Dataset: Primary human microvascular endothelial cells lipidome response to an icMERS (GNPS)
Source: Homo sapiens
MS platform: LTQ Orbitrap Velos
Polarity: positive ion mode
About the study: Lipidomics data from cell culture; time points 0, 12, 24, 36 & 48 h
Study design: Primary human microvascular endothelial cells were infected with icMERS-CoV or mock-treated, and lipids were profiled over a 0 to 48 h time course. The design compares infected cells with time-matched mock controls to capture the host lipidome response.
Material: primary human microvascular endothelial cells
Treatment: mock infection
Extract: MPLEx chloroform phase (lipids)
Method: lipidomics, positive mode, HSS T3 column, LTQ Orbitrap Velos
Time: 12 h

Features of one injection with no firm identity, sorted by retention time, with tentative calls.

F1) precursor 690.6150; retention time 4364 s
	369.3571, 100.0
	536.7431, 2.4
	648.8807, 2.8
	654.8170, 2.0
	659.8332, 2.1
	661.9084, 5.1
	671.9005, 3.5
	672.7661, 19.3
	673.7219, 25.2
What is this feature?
Tentative composition C47H80NO2+. Class: Steroids and steroid derivatives.

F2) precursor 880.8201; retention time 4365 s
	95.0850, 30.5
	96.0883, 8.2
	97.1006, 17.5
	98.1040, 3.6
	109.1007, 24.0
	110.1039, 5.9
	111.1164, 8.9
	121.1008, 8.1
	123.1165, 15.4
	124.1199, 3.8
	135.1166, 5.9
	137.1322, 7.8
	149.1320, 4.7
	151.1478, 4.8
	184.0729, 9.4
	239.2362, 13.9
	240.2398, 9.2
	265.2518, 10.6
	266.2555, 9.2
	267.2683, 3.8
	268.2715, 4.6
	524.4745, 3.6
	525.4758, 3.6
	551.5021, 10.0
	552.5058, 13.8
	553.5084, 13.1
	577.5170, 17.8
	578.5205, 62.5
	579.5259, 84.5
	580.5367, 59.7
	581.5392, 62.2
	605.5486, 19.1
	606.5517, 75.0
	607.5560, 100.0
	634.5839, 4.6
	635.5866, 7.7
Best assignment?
Fragments with one fitting formula: 137.1322 C10H17+, 135.1166 C10H15+, 123.1165 C9H15+, 121.1008 C9H13+, 111.1164 C8H15+, 109.1007 C8H13+, 97.1006 C7H13+, 95.0850 C7H11+.

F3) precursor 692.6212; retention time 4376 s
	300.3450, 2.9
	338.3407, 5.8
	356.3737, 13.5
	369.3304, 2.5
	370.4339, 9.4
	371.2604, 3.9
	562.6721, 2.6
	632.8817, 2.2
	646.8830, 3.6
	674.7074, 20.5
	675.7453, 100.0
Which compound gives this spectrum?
Reads as inorganic or metal-containing ion.

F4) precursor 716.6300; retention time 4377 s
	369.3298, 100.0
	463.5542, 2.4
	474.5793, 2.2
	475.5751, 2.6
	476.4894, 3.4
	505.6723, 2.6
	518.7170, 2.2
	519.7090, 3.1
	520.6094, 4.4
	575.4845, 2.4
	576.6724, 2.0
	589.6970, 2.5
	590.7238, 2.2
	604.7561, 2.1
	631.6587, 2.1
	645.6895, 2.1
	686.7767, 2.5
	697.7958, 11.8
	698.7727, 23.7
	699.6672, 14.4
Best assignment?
Tentative composition C49H82NO2+. This scan alone may not settle the call. Much of the strong signal is not assigned to this ion.

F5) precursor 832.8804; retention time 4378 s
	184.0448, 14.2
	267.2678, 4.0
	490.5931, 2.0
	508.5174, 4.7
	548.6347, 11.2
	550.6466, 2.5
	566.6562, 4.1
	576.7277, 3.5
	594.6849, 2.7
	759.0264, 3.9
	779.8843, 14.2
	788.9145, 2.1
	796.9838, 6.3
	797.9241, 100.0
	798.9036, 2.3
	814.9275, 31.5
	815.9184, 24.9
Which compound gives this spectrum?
Tentative composition C56H114NO2+. This scan alone may not settle the call. Much of the strong signal is not assigned to this ion.

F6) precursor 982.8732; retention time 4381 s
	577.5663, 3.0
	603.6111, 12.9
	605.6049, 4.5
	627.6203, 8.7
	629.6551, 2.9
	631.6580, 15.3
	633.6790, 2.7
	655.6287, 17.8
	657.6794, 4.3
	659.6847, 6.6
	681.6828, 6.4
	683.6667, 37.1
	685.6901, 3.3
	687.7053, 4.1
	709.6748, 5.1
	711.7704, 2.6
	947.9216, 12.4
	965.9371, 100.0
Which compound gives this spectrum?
Tentative composition C63H116NO6+. Much of the strong signal is not assigned to this ion.

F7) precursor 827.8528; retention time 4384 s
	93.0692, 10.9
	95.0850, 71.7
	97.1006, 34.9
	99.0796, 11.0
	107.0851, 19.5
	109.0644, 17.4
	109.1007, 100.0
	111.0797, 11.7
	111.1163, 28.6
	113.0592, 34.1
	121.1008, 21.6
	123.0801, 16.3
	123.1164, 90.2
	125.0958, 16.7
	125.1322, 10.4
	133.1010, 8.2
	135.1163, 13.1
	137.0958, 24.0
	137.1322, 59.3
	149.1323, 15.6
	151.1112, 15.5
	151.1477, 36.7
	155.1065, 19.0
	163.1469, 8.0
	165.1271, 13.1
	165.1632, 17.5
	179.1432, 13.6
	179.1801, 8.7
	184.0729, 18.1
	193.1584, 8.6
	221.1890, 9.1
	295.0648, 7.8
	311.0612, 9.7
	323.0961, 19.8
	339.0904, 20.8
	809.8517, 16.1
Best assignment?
Fragments with one fitting formula: 165.1632 C12H21+, 165.1271 C11H17O+, 163.1469 C12H19+, 155.1065 C9H15O2+, 151.1477 C11H19+, 151.1112 C10H15O+, 149.1323 C11H17+, 137.1322 C10H17+, 137.0958 C9H13O+, 135.1163 C10H15+, 133.1010 C10H13+, 125.1322 C9H17+, 125.0958 C8H13O+, 123.1164 C9H15+, 123.0801 C8H11O+, 121.1008 C9H13+, 111.1163 C8H15+, 109.1007 C8H13+, 109.0644 C7H9O+, 107.0851 C8H11+, 97.1006 C7H13+, 95.0850 C7H11+, 93.0692 C7H9+.

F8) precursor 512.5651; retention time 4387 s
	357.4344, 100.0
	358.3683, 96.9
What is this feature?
Tentative composition C34H72NO+. What was isolated is the M+2 isotope of that ion.

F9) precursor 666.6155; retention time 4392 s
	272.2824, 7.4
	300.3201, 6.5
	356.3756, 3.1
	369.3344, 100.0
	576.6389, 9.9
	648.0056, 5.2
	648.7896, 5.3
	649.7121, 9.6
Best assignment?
The ion is C45H80NO2+. This scan alone may not settle the call.

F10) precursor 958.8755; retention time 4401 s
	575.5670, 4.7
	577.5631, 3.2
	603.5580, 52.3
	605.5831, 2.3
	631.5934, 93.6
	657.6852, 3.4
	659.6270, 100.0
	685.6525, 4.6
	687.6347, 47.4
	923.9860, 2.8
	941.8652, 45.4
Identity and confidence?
Tentative composition C61H116NO6+.

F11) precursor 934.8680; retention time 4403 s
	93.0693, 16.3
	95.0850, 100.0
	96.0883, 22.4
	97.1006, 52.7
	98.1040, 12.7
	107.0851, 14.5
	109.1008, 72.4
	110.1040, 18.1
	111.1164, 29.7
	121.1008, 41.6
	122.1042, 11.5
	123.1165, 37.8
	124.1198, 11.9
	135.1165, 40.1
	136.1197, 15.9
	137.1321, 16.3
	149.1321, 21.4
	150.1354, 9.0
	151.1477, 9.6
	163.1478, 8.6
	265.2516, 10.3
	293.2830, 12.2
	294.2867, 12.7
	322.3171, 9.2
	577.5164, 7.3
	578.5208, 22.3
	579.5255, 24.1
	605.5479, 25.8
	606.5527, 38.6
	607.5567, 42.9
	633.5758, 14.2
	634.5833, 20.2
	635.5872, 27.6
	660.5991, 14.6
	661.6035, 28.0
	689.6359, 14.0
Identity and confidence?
Tentative composition C59H114NO6+. What was isolated is the M+2 isotope of that ion.

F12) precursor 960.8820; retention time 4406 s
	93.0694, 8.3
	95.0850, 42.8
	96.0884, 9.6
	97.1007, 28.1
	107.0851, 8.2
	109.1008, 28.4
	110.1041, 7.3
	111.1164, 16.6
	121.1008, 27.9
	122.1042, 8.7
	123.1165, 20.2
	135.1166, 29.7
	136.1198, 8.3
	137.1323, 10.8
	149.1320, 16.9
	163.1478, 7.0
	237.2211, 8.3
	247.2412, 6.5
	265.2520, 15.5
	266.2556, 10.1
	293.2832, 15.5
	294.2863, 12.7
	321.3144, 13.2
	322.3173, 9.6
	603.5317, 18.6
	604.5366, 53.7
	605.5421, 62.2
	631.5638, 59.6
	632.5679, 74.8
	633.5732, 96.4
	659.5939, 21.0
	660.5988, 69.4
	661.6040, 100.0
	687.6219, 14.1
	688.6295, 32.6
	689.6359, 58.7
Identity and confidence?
Tentative composition C61H116NO6+. What was isolated is the M+2 isotope of that ion.

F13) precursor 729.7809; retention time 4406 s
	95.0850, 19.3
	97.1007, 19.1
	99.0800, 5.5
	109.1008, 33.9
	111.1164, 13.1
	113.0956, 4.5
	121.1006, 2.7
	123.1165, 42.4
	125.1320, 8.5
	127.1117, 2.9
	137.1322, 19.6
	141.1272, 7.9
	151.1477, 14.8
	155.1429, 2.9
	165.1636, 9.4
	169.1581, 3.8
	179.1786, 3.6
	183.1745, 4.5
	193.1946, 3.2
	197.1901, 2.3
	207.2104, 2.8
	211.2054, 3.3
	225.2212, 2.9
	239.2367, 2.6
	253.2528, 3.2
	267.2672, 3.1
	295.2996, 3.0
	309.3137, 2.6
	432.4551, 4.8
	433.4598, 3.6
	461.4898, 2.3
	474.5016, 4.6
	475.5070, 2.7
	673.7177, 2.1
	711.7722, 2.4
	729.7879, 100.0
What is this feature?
Formula candidates: C51H101O+, score 0.90. The first would be C51H100O as [M+H]+. If C51H101O+: main product ions: 711.7722 C51H99+, 673.7177 C47H93O+, 309.3137 C21H41O+, 295.2996 C20H39O+, 267.2672 C18H35O+, 253.2528 C17H33O+, 239.2367 C16H31O+, 225.2212 C15H29O+, 211.2054 C14H27O+, 207.2104 C15H27+, 197.1901 C13H25O+, 193.1946 C14H25+, 183.1745 C12H23O+, 179.1786 C13H23+, 169.1581 C11H21O+, 165.1636 C12H21+, 155.1429 C10H19O+, 151.1477 C11H19+, 141.1272 C9H17O+, 137.1322 C10H17+, 127.1117 C8H15O+, 125.1320 C9H17+, 123.1165 C9H15+, 121.1006 C9H13+, 113.0956 C7H13O+, 111.1164 C8H15+, 109.1008 C8H13+, 99.0800 C6H11O+, 97.1007 C7H13+, 95.0850 C7H11+.

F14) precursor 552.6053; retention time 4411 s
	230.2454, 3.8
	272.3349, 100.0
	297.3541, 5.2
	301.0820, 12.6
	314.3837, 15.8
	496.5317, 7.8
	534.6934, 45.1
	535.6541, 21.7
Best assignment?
The ion is C37H78NO+. This scan alone may not settle the call.

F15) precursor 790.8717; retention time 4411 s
	296.3309, 1.0 "C20H42N+"
	506.5651, 0.8 "C35H72N+"
	520.5807, 1.0 "C36H74N+"
	534.5970, 16.0 "C37H76N+"
	535.5997, 6.4
	536.6042, 1.0
	538.5913, 1.5 "C36H76NO+"
	539.5939, 0.5
	562.6282, 1.0 "C39H80N+"
	772.8634, 4.3 "C54H110N+ (H2O lost)"
	773.8669, 2.6
	774.8711, 0.7
	790.8727, 100.0 "C54H112NO+ (precursor)"
Identity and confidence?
Tentatively N,N-dioctadecyloctadecan-1-amine oxide, CCCCCCCCCCCCCCCCCC[N+]([O-])(CCCCCCCCCCCCCCCCCC)CCCCCCCCCCCCCCCCCC or a related isomer (C54H111NO, [M+H]+).
Chance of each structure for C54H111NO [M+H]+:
N,N-dioctadecyloctadecan-1-amine oxide, CCCCCCCCCCCCCCCCCC[N+]([O-])(CCCCCCCCCCCCCCCCCC)CCCCCCCCCCCCCCCCCC, p=60%
not listed, p=40%

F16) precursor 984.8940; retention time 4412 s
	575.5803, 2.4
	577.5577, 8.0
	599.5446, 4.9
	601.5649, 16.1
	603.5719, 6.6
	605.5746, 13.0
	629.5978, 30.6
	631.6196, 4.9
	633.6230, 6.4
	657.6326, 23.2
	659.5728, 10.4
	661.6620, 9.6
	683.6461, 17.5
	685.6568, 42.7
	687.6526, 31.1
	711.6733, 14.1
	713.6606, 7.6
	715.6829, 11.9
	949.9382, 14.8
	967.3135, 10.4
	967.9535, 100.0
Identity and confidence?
Tentative composition C63H118NO6+.
